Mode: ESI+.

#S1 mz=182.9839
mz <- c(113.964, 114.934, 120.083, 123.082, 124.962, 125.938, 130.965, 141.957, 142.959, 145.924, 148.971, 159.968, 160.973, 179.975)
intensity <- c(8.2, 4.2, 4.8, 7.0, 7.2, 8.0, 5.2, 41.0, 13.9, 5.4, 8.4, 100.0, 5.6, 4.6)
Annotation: Likely inorganic or metal-containing ion. Estimated probability 0.80. Retention 0.8 min.

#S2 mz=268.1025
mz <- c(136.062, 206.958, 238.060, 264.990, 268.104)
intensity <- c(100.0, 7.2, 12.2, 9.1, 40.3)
assignment <- c("C5H6N5+", NA, NA, NA, "C10H14N5O4+ (precursor)")
Annotation: Ion formula probably C10H14N5O4+. Estimated probability 0.61. Retention 0.3 min.
Structure candidates for C10H13N5O4 [M+H]+, most likely first: 2-(6-aminopurin-9-yl)-5-methoxyoxolane-3,4-diol, COC1OC(n2cnc3c(N)ncnc32)C(O)C1O 11% | Adenosine, Nc1ncnc2c1ncn2C1OC(CO)C(O)C1O 3% | other 86%

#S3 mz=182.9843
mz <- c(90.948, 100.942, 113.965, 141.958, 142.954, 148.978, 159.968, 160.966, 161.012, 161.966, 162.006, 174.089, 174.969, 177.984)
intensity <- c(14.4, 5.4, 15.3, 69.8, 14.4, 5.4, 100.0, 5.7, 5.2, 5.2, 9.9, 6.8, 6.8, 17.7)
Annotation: Likely inorganic or metal-containing ion. Estimated probability 0.80. Retention 0.9 min.

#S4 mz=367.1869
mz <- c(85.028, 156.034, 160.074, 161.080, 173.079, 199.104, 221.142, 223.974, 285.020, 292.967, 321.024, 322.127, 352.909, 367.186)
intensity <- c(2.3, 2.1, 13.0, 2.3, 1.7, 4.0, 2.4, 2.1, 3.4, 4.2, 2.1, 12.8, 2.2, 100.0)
assignment <- c("C4H5O2+", NA, "C10H10NO+", "C7H13O4+", "C8H13O4+", NA, NA, NA, NA, NA, NA, "C16H20NO6+ loss of C2H7N", NA, "C18H27N2O6+ (precursor)")
Annotation: C18H27N2O6+; most likely C18H26N2O6 as [M+H]+. No structure assigned. A better scan would help confirm this. Estimated probability 0.93. Retention 0.7 min.
Structure candidates for C18H26N2O6 [M+H]+, most likely first: CN(C)CCc1c[nH]c2ccc(OC3OC(CO)C(O)C(O)C3O)cc12 48% | CN(C)CCc1c[nH]c2cc(OC3OC(CO)C(O)C(O)C3O)ccc12 17% | other 35%

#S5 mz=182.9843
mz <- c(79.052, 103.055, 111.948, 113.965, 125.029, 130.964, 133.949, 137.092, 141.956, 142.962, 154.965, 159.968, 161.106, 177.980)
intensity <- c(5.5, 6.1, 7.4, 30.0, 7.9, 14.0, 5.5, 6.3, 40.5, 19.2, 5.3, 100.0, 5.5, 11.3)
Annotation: Likely inorganic or metal-containing ion. Estimated probability 0.80. Retention 0.8 min.

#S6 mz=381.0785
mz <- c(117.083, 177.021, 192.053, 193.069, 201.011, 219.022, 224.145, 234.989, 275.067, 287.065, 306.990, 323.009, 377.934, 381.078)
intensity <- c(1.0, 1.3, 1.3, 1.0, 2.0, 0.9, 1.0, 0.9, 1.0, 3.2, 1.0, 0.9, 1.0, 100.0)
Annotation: Ion formula probably C12H22KO11+. This ion alone may not settle the call. Retention 0.3 min.

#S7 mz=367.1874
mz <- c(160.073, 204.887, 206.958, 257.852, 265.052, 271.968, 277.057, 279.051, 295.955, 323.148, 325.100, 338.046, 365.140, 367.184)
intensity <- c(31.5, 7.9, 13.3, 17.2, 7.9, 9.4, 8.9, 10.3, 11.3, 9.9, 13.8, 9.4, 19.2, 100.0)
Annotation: Composition C18H27N2O6+; not identified further. A better scan would help confirm this. Retention 0.6 min.

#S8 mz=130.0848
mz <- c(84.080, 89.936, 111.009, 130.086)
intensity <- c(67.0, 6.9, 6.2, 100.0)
assignment <- c("C5H10N+ loss of CH2O2", NA, NA, "C6H12NO2+ (precursor)")
Annotation: C6H12NO2+; most likely C6H11NO2 as [M+H]+. No structure assigned. A better scan would help confirm this. Estimated probability 0.85. Retention 0.3 min.
Structure candidates for C6H11NO2 [M+H]+, most likely first: cycloleucine, NC1(C(=O)O)CCCC1 11% | other 89%

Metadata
Sample origin: Citrus sinensis
Mass spectrometer: maXis 4G
Extract: ethanol (100%)
Material: leaf
Dataset: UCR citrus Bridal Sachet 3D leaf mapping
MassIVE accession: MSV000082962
